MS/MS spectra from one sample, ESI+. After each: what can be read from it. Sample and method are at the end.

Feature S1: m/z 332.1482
77.0431; 3
78.0419; 3
105.0336; 88 = C7H5O+
106.0377; 12
149.0591; 100 = C9H9O2+
150.0637; 12
189.0912; 3
197.0113; 5
201.0653; 4
207.1815; 3
229.0108; 3
270.9398; 3
279.2167; 4
303.1366; 4
Annotation?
Tentative composition C18H22NO5+. This ion alone may not settle the call. Confidence 0.82. It comes off at 180 s.

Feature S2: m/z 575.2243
227.1688; 6
233.0806; 10 = C13H13O4+
261.1062; 33
313.9762; 5
315.1180; 6 = C16H20NaO5+
331.0445; 6 = C16H11O8+
337.1025; 100 = C18H18NaO5+
338.1049; 34
339.1078; 7
365.1360; 83
366.1374; 21
368.0660; 5
435.0850; 5
436.9255; 6
What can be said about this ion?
C31H36NaO9+; most likely C31H36O9 as [M+Na]+. No structure assigned. Confidence 0.75. It comes off at 182 s.

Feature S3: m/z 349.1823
74.0089; 4
106.0666; 4
121.0106; 4
125.0592; 24 = C7H9O2+
137.0703; 3
139.0392; 4 = C7H7O3+
153.0538; 33 = C8H9O3+
154.0632; 28
160.0453; 4
174.0522; 3
185.0804; 11 = C9H13O4+
186.0843; 6
231.0624; 4
349.1840; 100 = precursor
Which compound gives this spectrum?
Tentatively heptaethylene glycol, OCCOCCOCCOCCOCCOCCOCCO (C14H30O8, [M+Na]+). This ion alone may not settle the call. Confidence 0.55. It comes off at 183 s.

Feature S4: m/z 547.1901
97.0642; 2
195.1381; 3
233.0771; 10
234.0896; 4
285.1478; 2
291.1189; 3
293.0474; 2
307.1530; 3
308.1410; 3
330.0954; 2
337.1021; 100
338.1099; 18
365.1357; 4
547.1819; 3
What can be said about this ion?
Formula candidates: C26H31N2O11+ (score 0.22, explains 97%). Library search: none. It comes off at 193 s.

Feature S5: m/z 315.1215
105.0329; 100 = C7H5O+
106.0360; 11
133.0314; 4
135.0585; 3
149.0088; 4
149.0588; 56 = C9H9O2+
150.0637; 7
167.0287; 4
181.0163; 3
205.0905; 3
215.0216; 3
221.0552; 3
227.0677; 3
233.0696; 3
Annotation?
Tentatively Diethylene glycol dibenzoate, O=C(OCCOCCOC(=O)c1ccccc1)c1ccccc1 (C18H18O5, [M+H]+). Class: Benzene and substituted derivatives. Confidence 0.70. It comes off at 196 s.
Structure candidates for C18H18O5 [M+H]+, most likely first: Diethylene glycol dibenzoate, O=C(OCCOCCOC(=O)c1ccccc1)c1ccccc1, p=0.70; other, p=0.30

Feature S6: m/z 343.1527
105.0338; 100 = C7H5O+
106.0364; 11
127.0432; 7
147.0772; 6
163.0728; 42
164.0788; 7
165.0824; 6
177.0451; 7
191.0002; 6
196.0971; 6
202.1064; 7
211.0831; 6
253.0294; 6
267.0872; 6
Best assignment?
Likely Di(propylene glycol) dibenzoate, CC(COCC(C)OC(=O)c1ccccc1)OC(=O)c1ccccc1 or a close isomer (C20H22O5, [M+H]+). Class: Benzene and substituted derivatives. Confidence 0.74. It comes off at 196 s.
Structure candidates for C20H22O5 [M+H]+, most likely first: Di(propylene glycol) dibenzoate, CC(COCC(C)OC(=O)c1ccccc1)OC(=O)c1ccccc1, p=0.43; 2-(2-benzoyloxypropoxy)propyl benzoate, CC(COC(=O)c1ccccc1)OCC(C)OC(=O)c1ccccc1, p=0.05; other, p=0.52

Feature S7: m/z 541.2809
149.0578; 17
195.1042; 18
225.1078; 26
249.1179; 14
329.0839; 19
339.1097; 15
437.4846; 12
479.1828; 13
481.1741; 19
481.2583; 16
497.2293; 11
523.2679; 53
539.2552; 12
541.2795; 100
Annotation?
Neutral losses: C2H4O2 to 481.2583. Formula candidates: C29H38FN4O5+ (score 0.10, explains 63%). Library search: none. It comes off at 200 s.

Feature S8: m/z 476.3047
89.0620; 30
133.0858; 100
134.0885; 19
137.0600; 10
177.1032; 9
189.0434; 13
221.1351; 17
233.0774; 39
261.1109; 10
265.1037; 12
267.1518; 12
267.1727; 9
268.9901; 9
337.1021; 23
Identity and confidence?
[M+NH4]+ of C20H42O11, probably decaethylene glycol, OCCOCCOCCOCCOCCOCCOCCOCCOCCOCCO. It comes off at 201 s.

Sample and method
Organism or sample type: Homo sapiens
Acquired on: maXis
Study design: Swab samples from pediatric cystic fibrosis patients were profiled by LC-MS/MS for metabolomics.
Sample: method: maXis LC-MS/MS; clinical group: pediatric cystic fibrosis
Project: Pediatric CF samples
